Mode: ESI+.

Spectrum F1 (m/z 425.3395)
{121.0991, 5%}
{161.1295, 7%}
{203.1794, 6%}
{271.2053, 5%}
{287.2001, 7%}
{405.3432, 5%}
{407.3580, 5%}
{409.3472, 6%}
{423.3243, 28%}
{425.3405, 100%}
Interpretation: Best ion formula, uncertain: C29H45O2+. A better scan would help confirm this. It comes off at 471 s.

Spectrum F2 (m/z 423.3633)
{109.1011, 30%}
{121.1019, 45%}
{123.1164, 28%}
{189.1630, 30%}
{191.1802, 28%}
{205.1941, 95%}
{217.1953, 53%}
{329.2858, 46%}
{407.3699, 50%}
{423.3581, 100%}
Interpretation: Low-mass fragments fit 123.1164 C9H15+, 109.1011 C8H13+. It comes off at 485 s.

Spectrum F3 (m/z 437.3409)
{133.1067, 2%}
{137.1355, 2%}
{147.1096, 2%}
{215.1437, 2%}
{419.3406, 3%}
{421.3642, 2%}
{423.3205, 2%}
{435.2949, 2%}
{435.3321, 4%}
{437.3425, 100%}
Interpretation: Best ion formula, uncertain: C30H45O2+. It comes off at 468 s.

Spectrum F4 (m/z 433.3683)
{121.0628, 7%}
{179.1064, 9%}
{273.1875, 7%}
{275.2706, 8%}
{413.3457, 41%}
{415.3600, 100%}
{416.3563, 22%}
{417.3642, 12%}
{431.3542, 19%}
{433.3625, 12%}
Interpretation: Ion formula C28H49O3+; adduct and structure open. It comes off at 483 s.

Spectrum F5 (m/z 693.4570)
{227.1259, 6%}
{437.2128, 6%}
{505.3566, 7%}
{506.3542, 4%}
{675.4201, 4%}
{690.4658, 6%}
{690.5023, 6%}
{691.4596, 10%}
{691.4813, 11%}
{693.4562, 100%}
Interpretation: Ion formula C37H66NaO10+; adduct and structure open. A better scan would help confirm this. It comes off at 481 s.

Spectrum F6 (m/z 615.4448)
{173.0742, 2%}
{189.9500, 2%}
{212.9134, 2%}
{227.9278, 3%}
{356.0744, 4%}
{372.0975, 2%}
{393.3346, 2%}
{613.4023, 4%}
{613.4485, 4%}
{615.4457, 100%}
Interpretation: Ion formula C32H64NaO9+; adduct and structure open. This ion alone may not settle the call. It comes off at 476 s.

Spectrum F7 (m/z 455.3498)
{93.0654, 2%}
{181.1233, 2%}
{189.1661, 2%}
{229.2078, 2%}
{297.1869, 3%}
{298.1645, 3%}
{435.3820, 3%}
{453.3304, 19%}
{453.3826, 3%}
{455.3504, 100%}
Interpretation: Best ion formula, uncertain: C30H47O3+. A better scan would help confirm this. It comes off at 480 s.

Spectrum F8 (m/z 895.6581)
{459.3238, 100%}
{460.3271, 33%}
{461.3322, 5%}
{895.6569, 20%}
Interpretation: Best ion formula, uncertain: C60H88NaO4+. It comes off at 470 s.

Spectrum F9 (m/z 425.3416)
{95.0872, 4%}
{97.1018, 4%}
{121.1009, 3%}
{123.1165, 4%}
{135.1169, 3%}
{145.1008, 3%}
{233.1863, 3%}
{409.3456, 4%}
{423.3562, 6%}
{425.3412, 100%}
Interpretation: Ion formula C29H45O2+; adduct and structure open. It comes off at 470 s.

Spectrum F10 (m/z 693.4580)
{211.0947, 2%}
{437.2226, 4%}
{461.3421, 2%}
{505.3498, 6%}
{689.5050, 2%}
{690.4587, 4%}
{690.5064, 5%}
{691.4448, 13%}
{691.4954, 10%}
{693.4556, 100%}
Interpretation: Best ion formula, uncertain: C37H66NaO10+. A better scan would help confirm this. It comes off at 480 s.

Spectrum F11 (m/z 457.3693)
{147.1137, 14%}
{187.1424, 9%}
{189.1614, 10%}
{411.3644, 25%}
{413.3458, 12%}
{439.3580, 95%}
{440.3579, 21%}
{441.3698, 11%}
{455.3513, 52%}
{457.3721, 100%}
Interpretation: Precursor loses H2O to 439.3580, CH2O2 to 411.3644. Formula candidates: C30H49O3+, score 0.84. It comes off at 474 s.

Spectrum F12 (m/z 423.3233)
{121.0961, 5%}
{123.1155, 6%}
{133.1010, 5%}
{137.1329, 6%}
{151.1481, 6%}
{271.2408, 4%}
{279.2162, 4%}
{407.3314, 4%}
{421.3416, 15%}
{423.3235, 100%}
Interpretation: Ion formula C27H44NaO2+; adduct and structure open. This ion alone may not settle the call. It comes off at 475 s.

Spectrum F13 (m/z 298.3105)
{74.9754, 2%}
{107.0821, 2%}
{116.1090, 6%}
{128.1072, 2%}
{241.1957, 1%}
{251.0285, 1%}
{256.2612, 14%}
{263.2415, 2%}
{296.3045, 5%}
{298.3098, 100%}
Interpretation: C19H40NO+; most likely C19H39NO as [M+H]+. No structure assigned. It comes off at 467 s.

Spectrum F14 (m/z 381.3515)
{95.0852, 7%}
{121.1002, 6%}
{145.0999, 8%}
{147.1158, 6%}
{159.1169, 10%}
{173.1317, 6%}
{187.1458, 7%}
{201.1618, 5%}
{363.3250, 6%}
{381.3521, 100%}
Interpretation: Best ion formula, uncertain: C28H45+. It comes off at 478 s.

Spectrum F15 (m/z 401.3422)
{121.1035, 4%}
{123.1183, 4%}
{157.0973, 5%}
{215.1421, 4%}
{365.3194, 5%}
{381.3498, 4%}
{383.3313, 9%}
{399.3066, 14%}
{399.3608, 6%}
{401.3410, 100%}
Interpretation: C27H45O2+; most likely C27H44O2 as [M+H]+. No structure assigned. It comes off at 478 s.

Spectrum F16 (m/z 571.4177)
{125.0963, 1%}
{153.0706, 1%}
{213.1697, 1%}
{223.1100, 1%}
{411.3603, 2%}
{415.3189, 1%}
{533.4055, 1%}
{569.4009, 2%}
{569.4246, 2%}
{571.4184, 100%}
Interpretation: Ion formula C30H60NaO8+; adduct and structure open. This ion alone may not settle the call. It comes off at 477 s.

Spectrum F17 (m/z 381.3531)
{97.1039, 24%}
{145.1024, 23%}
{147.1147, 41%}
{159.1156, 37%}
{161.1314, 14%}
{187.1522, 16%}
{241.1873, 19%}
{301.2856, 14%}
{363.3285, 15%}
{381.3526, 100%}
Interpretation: Ion formula C28H45+; adduct and structure open. A better scan would help confirm this. It comes off at 479 s.

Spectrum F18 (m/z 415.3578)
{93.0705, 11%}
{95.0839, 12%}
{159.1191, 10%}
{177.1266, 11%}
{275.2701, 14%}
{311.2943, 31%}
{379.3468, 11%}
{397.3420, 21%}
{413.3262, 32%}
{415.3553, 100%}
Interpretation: Best ion formula, uncertain: C28H47O2+. It comes off at 480 s.

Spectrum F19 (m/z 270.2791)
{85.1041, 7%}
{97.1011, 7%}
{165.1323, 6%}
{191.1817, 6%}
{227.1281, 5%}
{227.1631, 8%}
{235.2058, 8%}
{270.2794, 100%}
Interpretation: Best ion formula, uncertain: C17H36NO+. It comes off at 471 s.

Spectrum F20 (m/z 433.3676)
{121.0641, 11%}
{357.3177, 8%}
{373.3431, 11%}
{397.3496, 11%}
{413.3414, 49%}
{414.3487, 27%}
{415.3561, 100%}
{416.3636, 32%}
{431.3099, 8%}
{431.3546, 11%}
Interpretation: C28H49O3+; most likely C28H48O3 as [M+H]+. No structure assigned. It comes off at 482 s.
Assigned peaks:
  121.0641 = C8H9O+
  414.3487 = C28H46O2+•
  415.3561 = C28H47O2+ (H2O lost)
  416.3636 = C28H48O2+•

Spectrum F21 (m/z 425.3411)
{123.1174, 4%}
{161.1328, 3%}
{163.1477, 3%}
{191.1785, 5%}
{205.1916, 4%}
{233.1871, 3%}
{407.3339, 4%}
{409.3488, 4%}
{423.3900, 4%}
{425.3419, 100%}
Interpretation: Ion formula C29H45O2+; adduct and structure open. It comes off at 469 s.

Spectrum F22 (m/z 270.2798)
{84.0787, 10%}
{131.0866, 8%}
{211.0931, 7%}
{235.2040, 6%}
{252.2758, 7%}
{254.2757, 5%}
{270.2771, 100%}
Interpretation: Ion formula C17H36NO+; adduct and structure open. A better scan would help confirm this. It comes off at 476 s.

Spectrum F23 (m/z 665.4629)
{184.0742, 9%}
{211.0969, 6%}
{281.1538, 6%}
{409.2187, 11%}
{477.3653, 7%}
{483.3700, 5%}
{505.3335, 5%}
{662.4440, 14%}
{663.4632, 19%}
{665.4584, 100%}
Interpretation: Not annotated. It comes off at 485 s.

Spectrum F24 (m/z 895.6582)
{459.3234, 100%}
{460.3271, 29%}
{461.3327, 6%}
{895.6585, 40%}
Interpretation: Best ion formula, uncertain: C60H88NaO4+. It comes off at 471 s.

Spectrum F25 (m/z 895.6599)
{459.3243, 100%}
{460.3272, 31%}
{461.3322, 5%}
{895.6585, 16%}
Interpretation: Best ion formula, uncertain: C60H88NaO4+. It comes off at 469 s.

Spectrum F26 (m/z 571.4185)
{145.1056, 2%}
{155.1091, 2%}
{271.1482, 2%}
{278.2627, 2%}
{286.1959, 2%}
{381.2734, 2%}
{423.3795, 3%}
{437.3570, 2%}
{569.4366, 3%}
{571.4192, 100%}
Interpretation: Best ion formula, uncertain: C30H60NaO8+. This ion alone may not settle the call. It comes off at 478 s.

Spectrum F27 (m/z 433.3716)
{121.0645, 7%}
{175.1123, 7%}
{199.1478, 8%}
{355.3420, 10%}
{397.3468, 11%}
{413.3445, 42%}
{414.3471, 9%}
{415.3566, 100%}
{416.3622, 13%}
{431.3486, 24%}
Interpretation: Low-mass fragments fit 121.0645 C8H9O+. It comes off at 484 s.

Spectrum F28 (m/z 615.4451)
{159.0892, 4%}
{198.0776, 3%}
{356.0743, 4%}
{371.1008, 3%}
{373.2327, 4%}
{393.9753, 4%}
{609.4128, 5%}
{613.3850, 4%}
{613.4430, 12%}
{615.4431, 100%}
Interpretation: Best ion formula, uncertain: C32H64NaO9+. This ion alone may not settle the call. It comes off at 478 s.

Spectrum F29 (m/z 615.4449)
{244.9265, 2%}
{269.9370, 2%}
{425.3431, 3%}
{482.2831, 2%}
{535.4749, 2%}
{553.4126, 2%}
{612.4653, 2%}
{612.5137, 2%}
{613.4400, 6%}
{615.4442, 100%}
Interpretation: Ion formula C32H64NaO9+; adduct and structure open. This ion alone may not settle the call. It comes off at 476 s.

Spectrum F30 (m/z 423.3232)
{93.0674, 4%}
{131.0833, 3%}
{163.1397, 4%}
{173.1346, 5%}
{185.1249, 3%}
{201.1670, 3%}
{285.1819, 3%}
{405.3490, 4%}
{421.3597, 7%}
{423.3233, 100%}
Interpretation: Best ion formula, uncertain: C27H44NaO2+. This ion alone may not settle the call. It comes off at 474 s.
